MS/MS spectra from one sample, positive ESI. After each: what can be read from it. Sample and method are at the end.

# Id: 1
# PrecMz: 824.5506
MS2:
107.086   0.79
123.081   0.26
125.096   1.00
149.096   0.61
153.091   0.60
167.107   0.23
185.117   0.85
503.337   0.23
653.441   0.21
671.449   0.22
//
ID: Small ions: 149.096 C10H13O+, 125.096 C8H13O+, 123.081 C8H11O+, 107.086 C8H11+. Formula: undetermined. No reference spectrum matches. RT 15.2 min.

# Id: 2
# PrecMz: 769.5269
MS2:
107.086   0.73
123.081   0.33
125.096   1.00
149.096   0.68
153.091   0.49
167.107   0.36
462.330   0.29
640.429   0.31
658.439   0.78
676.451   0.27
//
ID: Small ions: 149.096 C10H13O+, 125.096 C8H13O+, 123.081 C8H11O+, 107.086 C8H11+. Formula: undetermined. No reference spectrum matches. RT 15.4 min.

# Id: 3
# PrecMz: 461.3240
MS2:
81.070   0.14 C6H9+
83.050   0.15 C5H7O+
95.086   0.13 C7H11+
107.086   0.55 C8H11+
121.102   0.20 C9H13+
123.081   0.18 C8H11O+
125.096   1.00 C8H13O+
149.096   0.63 C10H13O+
167.107   0.41 C10H15O2+
265.179   0.29
//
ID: Ion formula probably C28H45O5+. Estimated probability 0.82. RT 15.4 min.

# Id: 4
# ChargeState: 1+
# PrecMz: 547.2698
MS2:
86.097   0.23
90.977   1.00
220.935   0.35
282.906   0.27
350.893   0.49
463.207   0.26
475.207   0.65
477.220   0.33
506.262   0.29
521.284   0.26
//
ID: Small ions: 86.097 C5H12N+. Formula: undetermined. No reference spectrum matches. RT 15.5 min.

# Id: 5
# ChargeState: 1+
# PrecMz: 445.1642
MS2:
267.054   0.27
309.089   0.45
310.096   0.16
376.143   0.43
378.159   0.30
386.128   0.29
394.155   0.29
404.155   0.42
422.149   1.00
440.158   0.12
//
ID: Formula: undetermined. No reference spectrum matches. RT 15.5 min.

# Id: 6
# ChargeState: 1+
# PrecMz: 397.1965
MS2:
79.055   0.14 C6H7+
93.070   0.62 C7H9+
135.081   0.38 C9H11O+
138.055   0.15 C7H8NO2+
200.091   0.22 C9H14NO4+ loss of C10H15NO3
218.118   1.00 C13H16NO2+ loss of C6H13NO5
236.128   0.13
288.159   0.16 C17H22NO3+ loss of C2H7NO4
362.161   0.25 C19H24NO6+ loss of H2O + NH3
380.170   0.33
//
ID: Likely formula C19H25NO7 ([M+NH4]+, ion C19H29N2O7+). Estimated probability 0.86. RT 15.7 min.

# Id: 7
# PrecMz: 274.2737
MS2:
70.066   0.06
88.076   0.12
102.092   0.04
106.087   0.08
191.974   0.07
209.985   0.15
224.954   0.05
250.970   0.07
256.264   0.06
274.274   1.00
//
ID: Ion formula probably C16H36NO2+. RT 15.7 min.

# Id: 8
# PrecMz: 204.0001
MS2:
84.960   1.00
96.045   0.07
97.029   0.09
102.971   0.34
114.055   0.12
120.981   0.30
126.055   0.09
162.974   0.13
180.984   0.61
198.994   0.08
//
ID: Likely inorganic or metal-containing ion. Estimated probability 0.80. RT 15.7 min.

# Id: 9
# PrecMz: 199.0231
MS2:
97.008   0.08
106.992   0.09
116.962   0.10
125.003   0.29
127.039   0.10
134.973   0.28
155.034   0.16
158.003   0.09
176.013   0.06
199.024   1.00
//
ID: Composition C8H7O6+; not identified further. This scan alone may not settle the call. RT 15.8 min.

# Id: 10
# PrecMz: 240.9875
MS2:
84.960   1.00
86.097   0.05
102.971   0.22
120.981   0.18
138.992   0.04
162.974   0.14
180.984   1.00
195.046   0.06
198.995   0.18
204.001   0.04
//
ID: Likely inorganic or metal-containing ion. Estimated probability 0.80. RT 15.8 min.

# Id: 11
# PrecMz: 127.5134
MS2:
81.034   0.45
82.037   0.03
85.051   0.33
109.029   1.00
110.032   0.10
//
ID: Formula: undetermined. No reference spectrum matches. RT 15.9 min.

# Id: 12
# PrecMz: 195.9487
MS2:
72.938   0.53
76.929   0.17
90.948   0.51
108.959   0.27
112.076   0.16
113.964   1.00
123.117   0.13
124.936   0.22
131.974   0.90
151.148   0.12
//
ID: Likely inorganic or metal-containing ion. Estimated probability 0.80. RT 15.9 min.

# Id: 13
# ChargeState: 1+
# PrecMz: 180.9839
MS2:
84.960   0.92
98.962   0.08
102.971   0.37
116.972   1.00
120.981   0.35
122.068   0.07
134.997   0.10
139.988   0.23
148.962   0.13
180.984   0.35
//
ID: Formula: undetermined. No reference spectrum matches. RT 16.0 min.

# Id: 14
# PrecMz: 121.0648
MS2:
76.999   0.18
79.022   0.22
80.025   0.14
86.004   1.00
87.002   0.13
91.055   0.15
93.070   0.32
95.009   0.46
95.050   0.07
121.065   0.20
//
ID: Composition C8H9O+; not identified further. Some main peaks are unassigned, so the spectrum may be mixed. RT 16.0 min.

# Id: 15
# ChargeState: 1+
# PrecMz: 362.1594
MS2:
93.070   0.03
126.055   0.04
138.055   0.10 C7H8NO2+
190.123   0.05 C12H16NO+ loss of C7H8O5
218.118   1.00 C13H16NO2+ loss of C6H8O4
270.149   0.07 C17H20NO2+ loss of C2H4O4
288.160   0.11 C17H22NO3+ loss of C2H2O3
298.143   0.06
362.160   0.11 C19H24NO6+ (precursor)
//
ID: Likely formula C19H23NO6 ([M+H]+, ion C19H24NO6+). Estimated probability 0.89. RT 16.0 min.

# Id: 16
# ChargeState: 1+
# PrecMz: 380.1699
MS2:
79.055   0.21 C6H7+
93.070   0.89 C7H9+
107.050   0.18 C7H7O+
135.081   0.44 C9H11O+
138.055   0.20 C7H8NO2+
179.070   0.19 C10H11O3+
218.118   1.00 C13H16NO2+ loss of C6H10O5
236.128   0.29 C13H18NO3+ loss of C6H8O4
362.160   0.31 C19H24NO6+ loss of H2O
380.171   0.51 C19H26NO7+ (precursor)
//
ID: Likely formula C19H25NO7 ([M+H]+, ion C19H26NO7+). Estimated probability 0.78. RT 16.0 min.

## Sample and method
Source given for the study: Streptomyces
MS platform: Q Exactive
Sample: extract: methanol
Dataset: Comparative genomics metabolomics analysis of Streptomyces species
